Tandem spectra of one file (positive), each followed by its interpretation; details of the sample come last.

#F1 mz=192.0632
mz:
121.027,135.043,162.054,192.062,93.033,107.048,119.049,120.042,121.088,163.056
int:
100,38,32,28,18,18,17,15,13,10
Likely formula C10H9NO3 ([M+H]+, ion C10H10NO3+). This scan alone may not settle the call. (p = 0.73). RT = 1041 s

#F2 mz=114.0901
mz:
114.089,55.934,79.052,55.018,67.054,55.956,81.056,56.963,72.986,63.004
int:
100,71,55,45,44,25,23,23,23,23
Likely formula C6H11NO ([M+H]+, ion C6H12NO+). RT = 1125 s

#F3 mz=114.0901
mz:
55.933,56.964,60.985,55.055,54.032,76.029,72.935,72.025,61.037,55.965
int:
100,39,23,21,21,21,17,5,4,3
Likely inorganic or metal-containing ion. (p = 0.80). RT = 1169 s

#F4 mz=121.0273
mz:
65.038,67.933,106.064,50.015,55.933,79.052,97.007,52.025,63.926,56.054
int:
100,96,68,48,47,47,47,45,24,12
Tentative composition C7H5O2+. Some main peaks are unassigned, so the spectrum may be mixed. RT = 889 s

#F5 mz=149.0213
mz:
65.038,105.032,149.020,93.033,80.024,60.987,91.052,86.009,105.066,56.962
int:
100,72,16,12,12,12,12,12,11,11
Peaks explained: 105.032 C7H5O+, 93.033 C6H5O+, 65.038 C5H5+. Tentative composition C8H5O3+. (p = 0.71). RT = 895 s

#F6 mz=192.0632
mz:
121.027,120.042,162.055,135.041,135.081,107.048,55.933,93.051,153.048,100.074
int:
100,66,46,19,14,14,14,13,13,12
Tentative composition C10H10NO3+. (p = 0.59). RT = 935 s

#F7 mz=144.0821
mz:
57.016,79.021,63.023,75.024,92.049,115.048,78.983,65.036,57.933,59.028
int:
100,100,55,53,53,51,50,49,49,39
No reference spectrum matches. No formula scored well. Low-mass fragments fit 92.049 C6H6N+, 63.023 C5H3+. RT = 1171 s

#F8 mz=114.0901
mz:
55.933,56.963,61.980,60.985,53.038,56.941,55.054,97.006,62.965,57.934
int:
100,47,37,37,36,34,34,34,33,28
Tentative composition C6H12NO+. This scan alone may not settle the call. Some main peaks are unassigned, so the spectrum may be mixed. RT = 1086 s

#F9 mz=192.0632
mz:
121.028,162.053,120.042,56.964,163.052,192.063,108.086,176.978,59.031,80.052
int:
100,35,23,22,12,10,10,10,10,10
Likely formula C10H9NO3 ([M+H]+, ion C10H10NO3+). This scan alone may not settle the call. (p = 0.72). RT = 902 s

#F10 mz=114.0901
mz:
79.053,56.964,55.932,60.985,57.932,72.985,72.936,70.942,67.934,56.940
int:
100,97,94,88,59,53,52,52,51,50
Tentative composition C6H12NO+. Some main peaks are unassigned, so the spectrum may be mixed. RT = 947 s

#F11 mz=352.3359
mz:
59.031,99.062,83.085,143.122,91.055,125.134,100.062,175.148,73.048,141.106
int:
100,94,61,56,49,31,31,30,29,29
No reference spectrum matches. No formula scored well. Low-mass fragments fit 91.055 C7H7+, 83.085 C6H11+. Commonly read as 91.055 (benzyl or tropylium), though other structures fit. RT = 972 s

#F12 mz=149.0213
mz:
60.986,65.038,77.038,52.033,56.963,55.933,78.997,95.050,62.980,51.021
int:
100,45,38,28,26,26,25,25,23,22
Tentative composition C8H5O3+. This scan alone may not settle the call. Some main peaks are unassigned, so the spectrum may be mixed. RT = 956 s

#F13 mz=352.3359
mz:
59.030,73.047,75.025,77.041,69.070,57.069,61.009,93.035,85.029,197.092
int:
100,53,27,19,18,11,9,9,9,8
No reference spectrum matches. No formula scored well. Low-mass fragments fit 85.029 C4H5O2+, 69.070 C5H9+, 57.069 C4H9+. RT = 1215 s

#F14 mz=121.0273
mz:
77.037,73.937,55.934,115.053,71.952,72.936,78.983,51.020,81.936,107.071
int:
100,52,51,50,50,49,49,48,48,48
Tentative composition C7H5O2+. This scan alone may not settle the call. Some main peaks are unassigned, so the spectrum may be mixed. RT = 823 s

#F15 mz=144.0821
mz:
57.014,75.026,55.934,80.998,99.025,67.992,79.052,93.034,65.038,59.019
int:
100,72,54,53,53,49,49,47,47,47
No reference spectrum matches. No formula scored well. Precursor loses C2H7N to 99.025. Low-mass fragments fit 65.038 C5H5+. RT = 1147 s

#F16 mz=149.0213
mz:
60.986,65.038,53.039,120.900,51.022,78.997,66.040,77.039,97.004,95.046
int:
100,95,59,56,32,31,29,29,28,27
Tentative composition C8H5O3+. This scan alone may not settle the call. Some main peaks are unassigned, so the spectrum may be mixed. RT = 842 s

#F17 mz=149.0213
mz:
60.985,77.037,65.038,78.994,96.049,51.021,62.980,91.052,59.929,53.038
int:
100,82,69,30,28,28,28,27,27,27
Composition C8H5O3+; not identified further. This scan alone may not settle the call. Some main peaks are unassigned, so the spectrum may be mixed. RT = 1010 s

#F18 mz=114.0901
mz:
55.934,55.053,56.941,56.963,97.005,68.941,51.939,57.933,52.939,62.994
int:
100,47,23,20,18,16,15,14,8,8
Tentative composition C6H12NO+. This scan alone may not settle the call. Some main peaks are unassigned, so the spectrum may be mixed. RT = 1007 s

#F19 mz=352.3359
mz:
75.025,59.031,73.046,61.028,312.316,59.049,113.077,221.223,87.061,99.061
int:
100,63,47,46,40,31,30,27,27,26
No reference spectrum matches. No formula scored well. Low-mass fragments fit 61.028 C2H5O2+, 59.049 C3H7O+. RT = 1019 s

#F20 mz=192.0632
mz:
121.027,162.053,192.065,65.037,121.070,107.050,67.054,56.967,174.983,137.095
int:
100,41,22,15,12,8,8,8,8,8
Likely formula C10H9NO3 ([M+H]+, ion C10H10NO3+). This scan alone may not settle the call. (p = 0.75). RT = 873 s

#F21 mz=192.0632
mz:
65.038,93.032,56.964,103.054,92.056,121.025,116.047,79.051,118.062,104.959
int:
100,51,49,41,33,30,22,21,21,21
Tentative composition C10H10NO3+. This scan alone may not settle the call. Some main peaks are unassigned, so the spectrum may be mixed. RT = 798 s

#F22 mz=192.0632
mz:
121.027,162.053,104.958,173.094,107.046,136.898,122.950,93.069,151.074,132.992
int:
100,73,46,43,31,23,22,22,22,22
Tentative composition C10H10NO3+. This scan alone may not settle the call. Some main peaks are unassigned, so the spectrum may be mixed. RT = 829 s

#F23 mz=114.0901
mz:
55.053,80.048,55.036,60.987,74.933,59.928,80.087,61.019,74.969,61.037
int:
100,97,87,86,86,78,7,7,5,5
Tentative composition C6H12NO+. Some main peaks are unassigned, so the spectrum may be mixed. RT = 1204 s

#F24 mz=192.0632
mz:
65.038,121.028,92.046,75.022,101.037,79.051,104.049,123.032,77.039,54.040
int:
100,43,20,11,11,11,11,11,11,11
Likely formula C10H9NO3 ([M+H]+, ion C10H10NO3+). (p = 0.80). RT = 1212 s

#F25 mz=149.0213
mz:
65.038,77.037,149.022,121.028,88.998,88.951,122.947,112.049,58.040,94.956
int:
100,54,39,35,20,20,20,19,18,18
Tentative composition C8H5O3+. This scan alone may not settle the call. Some main peaks are unassigned, so the spectrum may be mixed. RT = 1074 s

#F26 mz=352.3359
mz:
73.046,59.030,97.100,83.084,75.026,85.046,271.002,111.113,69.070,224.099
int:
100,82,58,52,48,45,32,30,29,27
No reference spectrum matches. No formula scored well. Low-mass fragments fit 97.100 C7H13+, 83.084 C6H11+, 69.070 C5H9+. RT = 1188 s

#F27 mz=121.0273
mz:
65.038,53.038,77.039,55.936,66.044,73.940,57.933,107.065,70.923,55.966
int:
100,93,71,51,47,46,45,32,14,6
Main product ions: 77.039 C6H5+, 65.038 C5H5+. Likely formula C7H4O2 ([M+H]+, ion C7H5O2+). (p = 0.73). RT = 976 s.
Possible structures for C7H4O2 [M+H]+ (probability): 3-(furan-3-yl)prop-2-ynal, O=CC#Cc1ccoc1 0.04 | cyclohepta-4,5,6-triene-1,3-dione, O=C1C=C=C=CC(=O)C1 0.03 | 2-hydroxybicyclo[2.2.1]hepta-1,3,5-trien-7-one, O=C1C2=CC(O)=C1C=C2 0.03 | other 0.90

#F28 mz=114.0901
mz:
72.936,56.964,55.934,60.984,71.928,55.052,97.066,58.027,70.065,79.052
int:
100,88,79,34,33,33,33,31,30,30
Tentative composition C6H12NO+. Some main peaks are unassigned, so the spectrum may be mixed. RT = 973 s

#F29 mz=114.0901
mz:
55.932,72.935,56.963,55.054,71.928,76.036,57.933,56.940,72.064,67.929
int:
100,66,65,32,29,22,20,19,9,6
Likely inorganic or metal-containing ion. (p = 0.80). RT = 867 s

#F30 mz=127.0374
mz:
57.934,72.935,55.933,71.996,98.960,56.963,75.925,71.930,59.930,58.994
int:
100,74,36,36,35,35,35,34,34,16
Tentative composition C6H7O3+. This scan alone may not settle the call. Some main peaks are unassigned, so the spectrum may be mixed. RT = 804 s

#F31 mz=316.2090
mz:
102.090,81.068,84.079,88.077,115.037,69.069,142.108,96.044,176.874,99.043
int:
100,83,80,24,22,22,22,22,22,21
Likely formula C16H29NO5 ([M+H]+, ion C16H30NO5+). (p = 0.78). RT = 1150 s

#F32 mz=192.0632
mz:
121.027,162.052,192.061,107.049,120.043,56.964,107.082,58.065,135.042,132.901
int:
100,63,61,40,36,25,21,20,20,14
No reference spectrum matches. No formula scored well. Precursor loses CH2O to 162.052. Low-mass fragments fit 107.049 C7H7O+, 58.065 C3H8N+. RT = 1001 s

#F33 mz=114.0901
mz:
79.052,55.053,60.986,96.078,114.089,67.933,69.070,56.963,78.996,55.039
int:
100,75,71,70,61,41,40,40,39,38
Composition C6H12NO+; not identified further. This scan alone may not settle the call. Some main peaks are unassigned, so the spectrum may be mixed. RT = 814 s

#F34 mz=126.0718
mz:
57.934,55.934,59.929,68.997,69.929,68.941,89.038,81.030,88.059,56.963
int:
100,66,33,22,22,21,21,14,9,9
Likely inorganic or metal-containing ion. (p = 0.80). RT = 1201 s

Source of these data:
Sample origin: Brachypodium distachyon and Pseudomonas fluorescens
Instrument: 6520 Quadrupole Time-of-Flight LC/MS
Sample: strain: Bd21 and SBW25; material: plant growth solution
Dataset: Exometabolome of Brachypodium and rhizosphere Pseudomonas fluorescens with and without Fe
